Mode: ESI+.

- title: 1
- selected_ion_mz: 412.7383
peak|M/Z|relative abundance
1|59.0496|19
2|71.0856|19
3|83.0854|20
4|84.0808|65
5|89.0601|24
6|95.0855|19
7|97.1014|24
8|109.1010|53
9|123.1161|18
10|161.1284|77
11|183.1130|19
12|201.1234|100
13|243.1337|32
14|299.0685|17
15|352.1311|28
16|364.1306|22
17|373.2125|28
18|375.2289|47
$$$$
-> Low-mass fragments fit 161.1284 C7H17N2O2+, 109.1010 C8H13+, 97.1014 C7H13+, 95.0855 C7H11+, 89.0601 C4H9O2+, 84.0808 C5H10N+, 83.0854 C6H11+, 71.0856 C5H11+, 59.0496 C3H7O+. No confident formula. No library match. tR 1279 s.

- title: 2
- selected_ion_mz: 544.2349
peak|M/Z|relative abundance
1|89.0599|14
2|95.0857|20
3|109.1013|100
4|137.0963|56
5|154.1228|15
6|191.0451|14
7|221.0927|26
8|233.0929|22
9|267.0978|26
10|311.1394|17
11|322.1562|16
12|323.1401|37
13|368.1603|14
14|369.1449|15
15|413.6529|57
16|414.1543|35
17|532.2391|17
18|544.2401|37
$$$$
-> Low-mass fragments fit 154.1228 C9H16NO+, 137.0963 C9H13O+, 109.1013 C8H13+, 95.0857 C7H11+, 89.0599 C4H9O2+. No confident formula. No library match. tR 1239 s.

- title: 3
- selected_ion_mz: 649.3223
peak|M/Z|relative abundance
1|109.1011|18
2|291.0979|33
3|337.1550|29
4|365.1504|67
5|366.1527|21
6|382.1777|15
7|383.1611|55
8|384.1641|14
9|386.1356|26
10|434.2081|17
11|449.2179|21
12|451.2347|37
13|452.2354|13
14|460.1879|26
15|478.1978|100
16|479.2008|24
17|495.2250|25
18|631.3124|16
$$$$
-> C35H45N4O8+; most likely C35H44N4O8 as [M+H]+. No structure assigned. tR 1236 s.
Annotated peaks: 109.1011: C8H13+; 291.0979: C14H15N2O5+; 337.1550: C20H21N2O3+; 365.1504: C21H21N2O4+; 382.1777: C21H24N3O4+; 383.1611: C21H23N2O5+; 386.1356: C19H20N3O6+; 434.2081: C25H28N3O4+; 460.1879: C26H26N3O5+ (loss of C9H19NO3); 478.1978: C26H28N3O6+ (loss of C9H17NO2); 495.2250: C26H31N4O6+ (loss of C9H14O2); 631.3124: C35H43N4O7+ (loss of H2O)

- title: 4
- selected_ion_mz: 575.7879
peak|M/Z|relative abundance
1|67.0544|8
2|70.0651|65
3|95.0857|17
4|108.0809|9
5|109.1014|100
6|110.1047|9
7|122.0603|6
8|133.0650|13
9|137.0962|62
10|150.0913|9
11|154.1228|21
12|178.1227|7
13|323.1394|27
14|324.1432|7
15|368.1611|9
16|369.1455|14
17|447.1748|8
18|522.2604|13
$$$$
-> Low-mass fragments fit 154.1228 C9H16NO+, 150.0913 C9H12NO+, 137.0962 C9H13O+, 122.0603 C7H8NO+, 109.1014 C8H13+, 108.0809 C7H10N+, 95.0857 C7H11+, 70.0651 C4H8N+, 67.0544 C5H7+. No confident formula. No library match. tR 1252 s.

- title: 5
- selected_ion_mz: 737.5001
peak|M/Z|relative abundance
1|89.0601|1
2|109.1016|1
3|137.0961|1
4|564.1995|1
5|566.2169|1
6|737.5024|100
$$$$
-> Likely PPG (12), CC(O)COC(C)COC(C)COC(C)COC(C)COC(C)COC(C)COC(C)COC(C)COC(C)COC(C)COC(C)CO or a close isomer (C36H74O13, [M+Na]+). Likely class: Organooxygen compounds. This ion alone may not settle the call. tR 1267 s.
Annotated peaks: 89.0601: C4H9O2+; 109.1016: C8H13+; 137.0961: C9H13O+; 737.5024: precursor

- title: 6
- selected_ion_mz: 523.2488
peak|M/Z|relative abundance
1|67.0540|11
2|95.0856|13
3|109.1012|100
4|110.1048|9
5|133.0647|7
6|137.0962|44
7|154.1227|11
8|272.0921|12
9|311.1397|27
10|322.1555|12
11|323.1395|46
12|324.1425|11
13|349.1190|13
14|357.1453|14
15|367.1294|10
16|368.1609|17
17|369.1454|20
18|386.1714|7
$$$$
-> Low-mass fragments fit 154.1227 C9H16NO+, 137.0962 C9H13O+, 109.1012 C8H13+, 95.0856 C7H11+, 67.0540 C5H7+. No confident formula. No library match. tR 1270 s.

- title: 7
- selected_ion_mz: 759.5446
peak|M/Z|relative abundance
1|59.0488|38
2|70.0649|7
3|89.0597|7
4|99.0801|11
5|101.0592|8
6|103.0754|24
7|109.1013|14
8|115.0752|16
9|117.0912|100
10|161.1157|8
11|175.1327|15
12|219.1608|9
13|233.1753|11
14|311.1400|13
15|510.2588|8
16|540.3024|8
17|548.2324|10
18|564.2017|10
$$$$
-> C38H79O14+; most likely C38H78O14 as [M+H]+. No structure assigned. tR 1234 s.
Annotated peaks: 59.0488: C3H7O+; 89.0597: C4H9O2+; 99.0801: C6H11O+; 101.0592: C5H9O2+; 103.0754: C5H11O2+; 109.1013: C8H13+; 115.0752: C6H11O2+; 117.0912: C6H13O2+; 175.1327: C9H19O3+; 233.1753: C12H25O4+
Ranked candidates for C38H78O14 [M+H]+: CCOCC(O)COC(C)COC(C)COC(C)COC(C)COC(C)COC(C)COC(C)COC(C)COC(C)COC(C)COC(C)CO: 13%; CC(CO)OCC(C)OCC(C)OCC(C)OCC(C)OCC(C)OCC(C)OCC(C)OCC(C)OCC(C)OCC(C)OCC(C)OCCO (in silico): 4%; none of these: 83%

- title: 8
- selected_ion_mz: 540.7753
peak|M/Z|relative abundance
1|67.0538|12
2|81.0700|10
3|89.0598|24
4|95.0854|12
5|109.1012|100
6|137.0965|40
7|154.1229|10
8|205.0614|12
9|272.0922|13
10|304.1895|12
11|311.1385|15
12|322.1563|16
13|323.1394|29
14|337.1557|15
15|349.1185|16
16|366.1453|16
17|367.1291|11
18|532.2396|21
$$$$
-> Low-mass fragments fit 154.1229 C9H16NO+, 137.0965 C9H13O+, 109.1012 C8H13+, 95.0854 C7H11+, 89.0598 C4H9O2+, 81.0700 C6H9+, 67.0538 C5H7+. No confident formula. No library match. tR 1251 s.

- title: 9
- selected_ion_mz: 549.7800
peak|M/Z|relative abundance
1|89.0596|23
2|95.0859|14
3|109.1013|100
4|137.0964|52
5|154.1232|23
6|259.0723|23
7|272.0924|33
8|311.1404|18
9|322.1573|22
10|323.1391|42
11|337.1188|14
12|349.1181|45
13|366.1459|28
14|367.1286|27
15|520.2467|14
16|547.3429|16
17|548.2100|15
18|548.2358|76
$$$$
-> Low-mass fragments fit 154.1232 C9H16NO+, 137.0964 C9H13O+, 109.1013 C8H13+, 95.0859 C7H11+, 89.0596 C4H9O2+. No confident formula. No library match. tR 1255 s.

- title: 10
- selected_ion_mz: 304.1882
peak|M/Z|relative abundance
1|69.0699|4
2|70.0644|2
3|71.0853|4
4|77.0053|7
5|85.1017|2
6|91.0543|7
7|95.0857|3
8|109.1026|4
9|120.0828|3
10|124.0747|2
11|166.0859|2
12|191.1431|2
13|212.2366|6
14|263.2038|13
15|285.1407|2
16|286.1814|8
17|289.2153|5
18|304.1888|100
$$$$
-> Ion formula C16H27NNaO3+; adduct and structure open. This ion alone may not settle the call. tR 1244 s.

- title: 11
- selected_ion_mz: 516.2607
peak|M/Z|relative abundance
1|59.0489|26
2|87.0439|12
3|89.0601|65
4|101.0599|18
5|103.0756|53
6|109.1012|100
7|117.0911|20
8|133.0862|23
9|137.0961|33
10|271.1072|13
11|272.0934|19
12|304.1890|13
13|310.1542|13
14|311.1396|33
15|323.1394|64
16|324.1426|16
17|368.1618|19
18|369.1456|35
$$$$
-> Low-mass fragments fit 137.0961 C9H13O+, 133.0862 C6H13O3+, 117.0911 C6H13O2+, 109.1012 C8H13+, 103.0756 C5H11O2+, 101.0599 C5H9O2+, 89.0601 C4H9O2+, 87.0439 C4H7O2+, 59.0489 C3H7O+. No confident formula. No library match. tR 1242 s.

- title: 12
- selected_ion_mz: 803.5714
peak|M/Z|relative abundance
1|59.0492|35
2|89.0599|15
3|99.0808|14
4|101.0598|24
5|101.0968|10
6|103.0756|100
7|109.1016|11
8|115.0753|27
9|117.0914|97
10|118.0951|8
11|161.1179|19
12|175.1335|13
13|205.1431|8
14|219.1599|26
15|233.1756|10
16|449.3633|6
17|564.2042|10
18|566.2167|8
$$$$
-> C40H83O15+; most likely C40H82O15 as [M+H]+. No structure assigned. tR 1228 s.
Annotated peaks: 59.0492: C3H7O+; 89.0599: C4H9O2+; 99.0808: C6H11O+; 101.0598: C5H9O2+; 101.0968: C6H13O+; 103.0756: C5H11O2+; 109.1016: C8H13+; 115.0753: C6H11O2+; 117.0914: C6H13O2+; 161.1179: C8H17O3+; 175.1335: C9H19O3+; 205.1431: C10H21O4+; 219.1599: C11H23O4+; 233.1756: C12H25O4+

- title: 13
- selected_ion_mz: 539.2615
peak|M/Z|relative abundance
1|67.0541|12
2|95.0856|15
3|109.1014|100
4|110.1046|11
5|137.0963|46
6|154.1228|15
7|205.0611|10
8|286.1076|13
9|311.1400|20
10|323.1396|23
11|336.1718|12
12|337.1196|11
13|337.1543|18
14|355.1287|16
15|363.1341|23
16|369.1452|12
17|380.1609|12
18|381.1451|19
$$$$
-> Low-mass fragments fit 154.1228 C9H16NO+, 137.0963 C9H13O+, 109.1014 C8H13+, 95.0856 C7H11+, 67.0541 C5H7+. No confident formula. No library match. tR 1270 s.

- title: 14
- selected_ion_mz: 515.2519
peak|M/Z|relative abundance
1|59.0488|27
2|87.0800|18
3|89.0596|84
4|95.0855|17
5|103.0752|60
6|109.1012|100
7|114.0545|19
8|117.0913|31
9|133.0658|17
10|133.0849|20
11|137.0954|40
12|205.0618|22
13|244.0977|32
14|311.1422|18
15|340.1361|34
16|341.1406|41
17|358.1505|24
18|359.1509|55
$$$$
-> Low-mass fragments fit 117.0913 C6H13O2+, 109.1012 C8H13+, 103.0752 C5H11O2+, 95.0855 C7H11+, 89.0596 C4H9O2+, 59.0488 C3H7O+. No confident formula. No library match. tR 1221 s.

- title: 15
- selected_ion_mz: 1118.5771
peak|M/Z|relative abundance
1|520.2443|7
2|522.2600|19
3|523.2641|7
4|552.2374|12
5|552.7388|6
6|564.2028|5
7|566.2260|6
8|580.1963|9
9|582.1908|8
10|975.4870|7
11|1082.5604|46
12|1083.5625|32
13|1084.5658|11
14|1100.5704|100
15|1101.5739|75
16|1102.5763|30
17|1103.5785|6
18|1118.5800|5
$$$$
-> Mass differences fit H2O to 1100.5704, 2 H2O to 1082.5604. No confident formula. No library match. tR 1224 s.

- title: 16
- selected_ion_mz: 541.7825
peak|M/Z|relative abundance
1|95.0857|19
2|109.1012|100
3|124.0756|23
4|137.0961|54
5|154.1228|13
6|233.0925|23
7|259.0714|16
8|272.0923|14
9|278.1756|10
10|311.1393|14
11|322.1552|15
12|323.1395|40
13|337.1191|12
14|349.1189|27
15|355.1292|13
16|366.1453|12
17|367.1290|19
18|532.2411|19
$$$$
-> Low-mass fragments fit 154.1228 C9H16NO+, 137.0961 C9H13O+, 124.0756 C7H10NO+, 109.1012 C8H13+, 95.0857 C7H11+. No confident formula. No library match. tR 1224 s.

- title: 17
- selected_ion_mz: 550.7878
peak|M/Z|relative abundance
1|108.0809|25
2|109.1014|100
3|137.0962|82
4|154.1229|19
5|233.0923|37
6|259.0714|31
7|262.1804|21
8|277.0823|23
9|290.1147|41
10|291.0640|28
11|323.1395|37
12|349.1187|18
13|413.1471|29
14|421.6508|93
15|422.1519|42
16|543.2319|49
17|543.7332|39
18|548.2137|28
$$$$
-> Low-mass fragments fit 154.1229 C9H16NO+, 137.0962 C9H13O+, 109.1014 C8H13+, 108.0809 C7H10N+. No confident formula. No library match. tR 1223 s.

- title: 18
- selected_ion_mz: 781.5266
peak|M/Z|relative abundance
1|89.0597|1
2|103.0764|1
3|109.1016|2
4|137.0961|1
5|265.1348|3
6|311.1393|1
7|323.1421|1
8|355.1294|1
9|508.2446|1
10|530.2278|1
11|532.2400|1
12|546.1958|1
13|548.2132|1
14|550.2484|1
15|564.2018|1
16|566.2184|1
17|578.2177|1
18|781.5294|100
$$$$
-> Tentative composition C38H78NaO14+. This ion alone may not settle the call. tR 1238 s.

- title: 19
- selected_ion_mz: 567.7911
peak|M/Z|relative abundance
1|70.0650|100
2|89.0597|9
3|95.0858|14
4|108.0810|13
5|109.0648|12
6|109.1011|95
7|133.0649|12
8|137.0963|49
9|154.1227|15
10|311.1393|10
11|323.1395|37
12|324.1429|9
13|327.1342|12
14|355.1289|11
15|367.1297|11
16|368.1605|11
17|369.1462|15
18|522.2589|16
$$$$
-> Low-mass fragments fit 154.1227 C9H16NO+, 137.0963 C9H13O+, 109.1011 C8H13+, 109.0648 C7H9O+, 108.0810 C7H10N+, 95.0858 C7H11+, 89.0597 C4H9O2+, 70.0650 C4H8N+. No confident formula. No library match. tR 1263 s.

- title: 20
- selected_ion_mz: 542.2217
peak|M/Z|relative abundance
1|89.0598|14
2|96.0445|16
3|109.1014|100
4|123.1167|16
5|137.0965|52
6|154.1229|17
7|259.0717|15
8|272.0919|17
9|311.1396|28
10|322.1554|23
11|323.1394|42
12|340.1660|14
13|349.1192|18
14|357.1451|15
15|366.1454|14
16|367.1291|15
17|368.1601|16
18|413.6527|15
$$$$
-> Low-mass fragments fit 154.1229 C9H16NO+, 137.0965 C9H13O+, 123.1167 C9H15+, 109.1014 C8H13+, 96.0445 C5H6NO+, 89.0598 C4H9O2+. No confident formula. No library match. tR 1273 s.

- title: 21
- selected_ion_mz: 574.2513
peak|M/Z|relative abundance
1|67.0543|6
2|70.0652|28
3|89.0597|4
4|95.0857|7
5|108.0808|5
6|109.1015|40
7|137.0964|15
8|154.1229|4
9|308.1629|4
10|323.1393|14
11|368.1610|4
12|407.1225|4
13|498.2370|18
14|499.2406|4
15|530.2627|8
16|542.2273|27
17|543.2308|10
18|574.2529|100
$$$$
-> Tentative composition C30H37N3NaO7+. This ion alone may not settle the call. tR 1260 s.
Annotated peaks: 67.0543: C5H7+; 70.0652: C4H8N+; 95.0857: C7H11+; 108.0808: C7H10N+; 109.1015: C8H13+; 137.0964: C9H13O+; 154.1229: C9H16NO+; 308.1629: C18H23NNaO2+; 323.1393: C19H19N2O3+; 368.1610: C20H22N3O4+; 407.1225: C20H20N2NaO6+ (loss of C10H17NO); 498.2370: C28H33N3NaO4+ (loss of C2H4O3); 530.2627: C29H37N3NaO5+ (loss of CO2); 542.2273: C29H33N3NaO6+ (loss of CH4O); 574.2529: precursor

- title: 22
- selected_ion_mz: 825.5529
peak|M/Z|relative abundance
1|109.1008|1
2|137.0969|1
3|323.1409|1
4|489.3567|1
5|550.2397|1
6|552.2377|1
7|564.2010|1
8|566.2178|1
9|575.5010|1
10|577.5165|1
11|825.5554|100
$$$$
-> Tentative composition C40H82NaO15+. This ion alone may not settle the call. tR 1230 s.

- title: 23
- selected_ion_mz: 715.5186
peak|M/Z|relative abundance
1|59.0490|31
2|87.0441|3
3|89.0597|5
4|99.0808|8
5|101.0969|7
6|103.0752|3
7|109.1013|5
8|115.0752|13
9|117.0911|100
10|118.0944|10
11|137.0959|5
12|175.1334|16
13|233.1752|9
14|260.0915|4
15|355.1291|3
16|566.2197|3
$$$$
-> Likely PPG (12), CC(O)COC(C)COC(C)COC(C)COC(C)COC(C)COC(C)COC(C)COC(C)COC(C)COC(C)COC(C)CO or a close isomer (C36H74O13, [M+H]+). tR 1265 s.
Annotated peaks: 59.0490: C3H7O+; 89.0597: C4H9O2+; 99.0808: C6H11O+; 101.0969: C6H13O+; 109.1013: C8H13+; 115.0752: C6H11O2+; 117.0911: C6H13O2+; 137.0959: C9H13O+; 175.1334: C9H19O3+; 233.1752: C12H25O4+
Ranked candidates for C36H74O13 [M+H]+: PPG (12), CC(O)COC(C)COC(C)COC(C)COC(C)COC(C)COC(C)COC(C)COC(C)COC(C)COC(C)COC(C)CO: 47%; none of these: 53%

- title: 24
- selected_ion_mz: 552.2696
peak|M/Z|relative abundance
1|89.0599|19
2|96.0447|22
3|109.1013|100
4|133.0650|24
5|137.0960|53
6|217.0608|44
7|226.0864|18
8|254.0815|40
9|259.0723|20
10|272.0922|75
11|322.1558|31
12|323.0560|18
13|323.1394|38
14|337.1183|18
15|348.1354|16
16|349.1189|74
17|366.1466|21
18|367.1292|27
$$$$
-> C30H38N3O7+; most likely C30H37N3O7 as [M+H]+. No structure assigned. tR 1260 s.
Annotated peaks: 96.0447: C5H6NO+; 109.1013: C8H13+; 133.0650: C9H9O+; 137.0960: C9H13O+; 217.0608: C11H9N2O3+; 226.0864: C14H12NO2+; 254.0815: C15H12NO3+; 259.0723: C13H11N2O4+; 272.0922: C15H14NO4+; 322.1558: C19H20N3O2+; 323.0560: C18H11O6+; 323.1394: C19H19N2O3+; 337.1183: C19H17N2O4+; 348.1354: C20H18N3O3+; 349.1189: C20H17N2O4+; 367.1292: C20H19N2O5+ (loss of C10H19NO2)

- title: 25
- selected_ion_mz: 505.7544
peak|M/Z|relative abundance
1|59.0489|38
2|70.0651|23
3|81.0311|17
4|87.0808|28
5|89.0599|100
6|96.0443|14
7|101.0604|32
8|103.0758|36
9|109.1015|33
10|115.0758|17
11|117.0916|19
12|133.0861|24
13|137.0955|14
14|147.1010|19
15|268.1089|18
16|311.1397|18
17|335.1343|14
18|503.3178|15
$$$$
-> Low-mass fragments fit 133.0861 C6H13O3+, 117.0916 C6H13O2+, 115.0758 C6H11O2+, 109.1015 C8H13+, 103.0758 C5H11O2+, 101.0604 C5H9O2+, 96.0443 C5H6NO+, 89.0599 C4H9O2+, 87.0808 C5H11O+, 70.0651 C4H8N+, 59.0489 C3H7O+. No confident formula. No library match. tR 1270 s.

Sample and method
Organism or sample type: Streptomyces
Mass spectrometer: maXis
Preparation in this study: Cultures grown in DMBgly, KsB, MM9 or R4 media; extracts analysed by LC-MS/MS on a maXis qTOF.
Run details: medium: R4; strain: SW4
Title: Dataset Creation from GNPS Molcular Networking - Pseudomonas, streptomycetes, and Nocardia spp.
